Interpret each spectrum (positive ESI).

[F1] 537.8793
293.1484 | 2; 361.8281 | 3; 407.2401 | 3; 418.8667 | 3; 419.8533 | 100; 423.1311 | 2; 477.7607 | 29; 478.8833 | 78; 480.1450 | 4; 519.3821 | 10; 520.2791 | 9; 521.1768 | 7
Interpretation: Reads as inorganic or metal-containing ion. This scan alone may not settle the call. It comes off at 10.7 min.

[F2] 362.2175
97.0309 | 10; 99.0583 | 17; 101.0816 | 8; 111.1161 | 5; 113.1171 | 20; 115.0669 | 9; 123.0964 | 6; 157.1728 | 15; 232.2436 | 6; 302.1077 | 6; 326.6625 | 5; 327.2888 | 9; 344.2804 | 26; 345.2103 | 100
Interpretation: The ion is C17H32NO7+. This scan alone may not settle the call. It comes off at 10.9 min.

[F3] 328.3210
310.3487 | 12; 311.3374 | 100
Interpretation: The ion is C20H42NO2+. This scan alone may not settle the call. Some main peaks are unassigned, so the spectrum may be mixed. It comes off at 11.0 min.

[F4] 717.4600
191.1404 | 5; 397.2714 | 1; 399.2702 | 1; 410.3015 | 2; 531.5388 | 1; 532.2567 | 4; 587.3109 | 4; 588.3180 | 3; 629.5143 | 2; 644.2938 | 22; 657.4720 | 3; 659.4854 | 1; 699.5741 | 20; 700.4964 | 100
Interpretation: Best ion formula, uncertain: C42H61N4O6+. This scan alone may not settle the call. Some main peaks are unassigned, so the spectrum may be mixed. It comes off at 11.0 min.

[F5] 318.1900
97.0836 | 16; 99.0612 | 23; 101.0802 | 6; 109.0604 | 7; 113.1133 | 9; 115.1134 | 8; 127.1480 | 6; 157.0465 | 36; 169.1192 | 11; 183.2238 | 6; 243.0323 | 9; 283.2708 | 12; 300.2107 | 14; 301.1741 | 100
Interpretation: The ion is C15H28NO6+. This scan alone may not settle the call. Some main peaks are unassigned, so the spectrum may be mixed. It comes off at 11.0 min.

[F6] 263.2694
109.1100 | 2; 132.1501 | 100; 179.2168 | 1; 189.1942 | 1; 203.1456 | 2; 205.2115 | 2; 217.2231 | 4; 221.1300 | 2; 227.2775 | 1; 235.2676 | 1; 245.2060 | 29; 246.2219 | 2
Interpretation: Best ion formula, uncertain: C14H35N2O2+. This scan alone may not settle the call. Some main peaks are unassigned, so the spectrum may be mixed. It comes off at 11.0 min.

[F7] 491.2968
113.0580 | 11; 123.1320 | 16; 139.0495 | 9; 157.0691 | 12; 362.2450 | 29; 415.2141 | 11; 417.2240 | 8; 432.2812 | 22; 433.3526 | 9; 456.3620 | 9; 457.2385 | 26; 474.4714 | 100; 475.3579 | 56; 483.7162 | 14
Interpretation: Small ions: 139.0495 C6H7N2O2+. No formula scored well. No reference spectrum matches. It comes off at 11.3 min.

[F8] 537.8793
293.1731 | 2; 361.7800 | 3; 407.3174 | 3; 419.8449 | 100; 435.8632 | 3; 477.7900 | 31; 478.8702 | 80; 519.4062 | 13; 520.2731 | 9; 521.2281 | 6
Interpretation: Reads as inorganic or metal-containing ion. This scan alone may not settle the call. It comes off at 11.3 min.

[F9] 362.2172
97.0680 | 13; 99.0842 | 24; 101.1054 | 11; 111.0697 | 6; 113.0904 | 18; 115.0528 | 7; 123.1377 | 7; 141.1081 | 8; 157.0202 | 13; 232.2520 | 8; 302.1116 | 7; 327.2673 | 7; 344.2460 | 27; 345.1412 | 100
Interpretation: The ion is C17H32NO7+. This scan alone may not settle the call. It comes off at 11.3 min.

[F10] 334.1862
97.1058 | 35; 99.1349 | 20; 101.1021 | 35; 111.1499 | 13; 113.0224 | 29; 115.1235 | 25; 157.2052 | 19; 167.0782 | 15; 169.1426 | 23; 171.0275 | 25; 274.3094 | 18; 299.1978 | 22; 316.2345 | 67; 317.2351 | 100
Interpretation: Best ion formula, uncertain: C15H28NO7+. This scan alone may not settle the call. It comes off at 11.3 min.

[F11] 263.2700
104.9923 | 5; 109.1010 | 2; 123.0804 | 3; 123.1165 | 2; 132.1384 | 100 = C7H18NO+; 137.0962 | 2; 203.1073 | 3; 205.1219 | 2; 217.1223 | 2; 217.1586 | 3; 245.1170 | 4; 245.1537 | 7; 245.1899 | 2; 245.2264 | 4
Interpretation: Best ion formula, uncertain: C14H35N2O2+. It comes off at 11.4 min.

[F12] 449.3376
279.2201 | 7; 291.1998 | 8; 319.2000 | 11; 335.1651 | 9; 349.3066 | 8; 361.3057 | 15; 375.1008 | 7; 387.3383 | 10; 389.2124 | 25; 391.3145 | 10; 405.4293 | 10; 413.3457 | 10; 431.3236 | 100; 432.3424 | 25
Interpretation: Best ion formula, uncertain: C26H45N2O4+. This scan alone may not settle the call. It comes off at 11.6 min.

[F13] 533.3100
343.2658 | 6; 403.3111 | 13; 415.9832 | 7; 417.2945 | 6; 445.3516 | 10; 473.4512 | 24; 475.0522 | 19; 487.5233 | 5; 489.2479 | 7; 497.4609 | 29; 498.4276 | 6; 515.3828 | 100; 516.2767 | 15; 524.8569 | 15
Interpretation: Best ion formula, uncertain: C30H45O8+. This scan alone may not settle the call. It comes off at 11.6 min.

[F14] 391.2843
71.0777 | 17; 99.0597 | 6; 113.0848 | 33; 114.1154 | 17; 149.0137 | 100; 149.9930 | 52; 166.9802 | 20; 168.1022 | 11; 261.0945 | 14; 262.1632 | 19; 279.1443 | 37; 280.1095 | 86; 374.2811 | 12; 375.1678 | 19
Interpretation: Best ion formula, uncertain: C24H39O4+. This scan alone may not settle the call. Some main peaks are unassigned, so the spectrum may be mixed. It comes off at 11.7 min.

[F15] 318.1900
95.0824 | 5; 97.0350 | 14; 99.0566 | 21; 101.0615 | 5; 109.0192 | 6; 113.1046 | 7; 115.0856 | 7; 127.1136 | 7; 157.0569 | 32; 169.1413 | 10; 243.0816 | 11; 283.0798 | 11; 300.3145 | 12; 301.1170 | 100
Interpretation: The ion is C15H28NO6+. This scan alone may not settle the call. Some main peaks are unassigned, so the spectrum may be mixed. It comes off at 11.7 min.

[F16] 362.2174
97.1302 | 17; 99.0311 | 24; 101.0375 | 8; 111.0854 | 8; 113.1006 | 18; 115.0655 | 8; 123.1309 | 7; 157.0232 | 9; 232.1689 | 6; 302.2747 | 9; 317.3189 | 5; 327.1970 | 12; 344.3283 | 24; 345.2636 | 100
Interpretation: The ion is C17H32NO7+. This scan alone may not settle the call. It comes off at 11.7 min.

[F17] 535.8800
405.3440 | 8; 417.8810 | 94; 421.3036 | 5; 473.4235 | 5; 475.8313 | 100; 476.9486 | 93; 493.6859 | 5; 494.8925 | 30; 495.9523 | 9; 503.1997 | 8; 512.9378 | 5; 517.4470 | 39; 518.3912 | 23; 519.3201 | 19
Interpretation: Reads as inorganic or metal-containing ion. This scan alone may not settle the call. It comes off at 11.8 min.

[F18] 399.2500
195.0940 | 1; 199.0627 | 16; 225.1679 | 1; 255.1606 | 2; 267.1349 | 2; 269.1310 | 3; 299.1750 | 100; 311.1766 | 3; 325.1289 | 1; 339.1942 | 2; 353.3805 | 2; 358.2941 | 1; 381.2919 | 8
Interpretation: The ion is C18H40O7P+. This scan alone may not settle the call. It comes off at 11.8 min.

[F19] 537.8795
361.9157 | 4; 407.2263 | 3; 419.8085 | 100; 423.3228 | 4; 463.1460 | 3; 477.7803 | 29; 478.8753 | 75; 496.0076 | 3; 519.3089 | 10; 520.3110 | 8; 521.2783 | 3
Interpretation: Reads as inorganic or metal-containing ion. It comes off at 11.8 min.

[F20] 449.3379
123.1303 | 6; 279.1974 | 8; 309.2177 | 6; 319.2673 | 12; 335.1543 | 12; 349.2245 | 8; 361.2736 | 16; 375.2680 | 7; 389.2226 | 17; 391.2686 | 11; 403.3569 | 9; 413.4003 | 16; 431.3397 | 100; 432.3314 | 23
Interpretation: Best ion formula, uncertain: C26H45N2O4+. This scan alone may not settle the call. It comes off at 11.9 min.

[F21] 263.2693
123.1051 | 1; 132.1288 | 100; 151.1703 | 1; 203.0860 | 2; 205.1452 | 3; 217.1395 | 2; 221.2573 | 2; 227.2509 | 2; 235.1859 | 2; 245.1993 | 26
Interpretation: Best ion formula, uncertain: C14H35N2O2+. This scan alone may not settle the call. Some main peaks are unassigned, so the spectrum may be mixed. It comes off at 12.0 min.

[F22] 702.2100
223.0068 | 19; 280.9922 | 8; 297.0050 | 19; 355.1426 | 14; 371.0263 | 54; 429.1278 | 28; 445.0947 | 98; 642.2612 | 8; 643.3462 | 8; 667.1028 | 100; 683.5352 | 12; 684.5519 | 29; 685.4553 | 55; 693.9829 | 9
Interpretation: Reads as siloxane background ion. This scan alone may not settle the call. It comes off at 12.1 min.

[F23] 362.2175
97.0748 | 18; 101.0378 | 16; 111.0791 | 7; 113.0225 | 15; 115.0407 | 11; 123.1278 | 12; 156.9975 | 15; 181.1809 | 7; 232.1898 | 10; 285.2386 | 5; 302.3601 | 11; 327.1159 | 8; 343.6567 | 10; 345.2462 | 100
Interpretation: The ion is C17H32NO7+. This scan alone may not settle the call. It comes off at 12.1 min.

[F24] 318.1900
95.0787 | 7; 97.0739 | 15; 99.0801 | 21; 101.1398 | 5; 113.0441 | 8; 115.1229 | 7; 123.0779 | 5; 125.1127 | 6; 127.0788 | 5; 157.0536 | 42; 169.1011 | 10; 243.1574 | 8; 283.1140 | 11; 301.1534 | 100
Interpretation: The ion is C15H28NO6+. This scan alone may not settle the call. It comes off at 12.1 min.

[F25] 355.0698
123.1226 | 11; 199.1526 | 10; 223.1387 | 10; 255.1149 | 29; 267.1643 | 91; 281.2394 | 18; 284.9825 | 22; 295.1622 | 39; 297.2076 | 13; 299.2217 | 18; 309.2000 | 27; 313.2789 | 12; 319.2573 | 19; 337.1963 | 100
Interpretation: Reads as siloxane background ion. This scan alone may not settle the call. It comes off at 12.1 min.

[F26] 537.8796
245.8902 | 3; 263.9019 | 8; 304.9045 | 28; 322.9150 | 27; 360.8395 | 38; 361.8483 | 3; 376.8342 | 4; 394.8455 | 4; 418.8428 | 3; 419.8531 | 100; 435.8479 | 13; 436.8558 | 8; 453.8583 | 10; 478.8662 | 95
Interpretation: Reads as inorganic or metal-containing ion. It comes off at 12.2 min.

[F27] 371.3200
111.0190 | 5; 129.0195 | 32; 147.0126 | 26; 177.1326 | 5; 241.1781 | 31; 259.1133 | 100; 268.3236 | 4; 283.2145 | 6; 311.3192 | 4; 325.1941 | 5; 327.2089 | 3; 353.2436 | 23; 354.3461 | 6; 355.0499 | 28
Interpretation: Reads as siloxane background ion. This scan alone may not settle the call. It comes off at 12.2 min.

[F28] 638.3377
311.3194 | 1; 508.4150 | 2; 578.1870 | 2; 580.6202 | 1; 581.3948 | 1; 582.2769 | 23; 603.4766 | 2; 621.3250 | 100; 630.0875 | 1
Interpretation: Best ion formula, uncertain: C33H54NO7P2+. Another ion of the same compound would help confirm this. Some main peaks are unassigned, so the spectrum may be mixed. It comes off at 12.2 min.

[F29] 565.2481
104.1070 | 9; 159.0806 | 8 = C11H11O+; 215.1434 | 29 = C15H19O+; 223.0523 | 68 = C11H12O3P+; 241.0629 | 7 = C11H14O4P+; 271.2060 | 35 = C19H27O+; 279.1150 | 57 = C15H20O3P+; 297.1255 | 8 = C15H22O4P+; 335.1778 | 18 = C19H28O3P+; 377.0918 | 8 = C15H23O7P2+; 397.0606 | 11 = C17H19O7P2+; 453.1235 | 57 = C21H27O7P2+; 509.1861 | 100 = C25H35O7P2+ (loss of C4H8); 565.2484 | 27 = C29H43O7P2+ (precursor)
Interpretation: Best ion formula, uncertain: C29H43O7P2+. It comes off at 12.2 min.

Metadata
Acquired on: LTQ Velos ETD
Method: LC-MS/MS lipidomics, positive mode
Run type: pooled QC
Title: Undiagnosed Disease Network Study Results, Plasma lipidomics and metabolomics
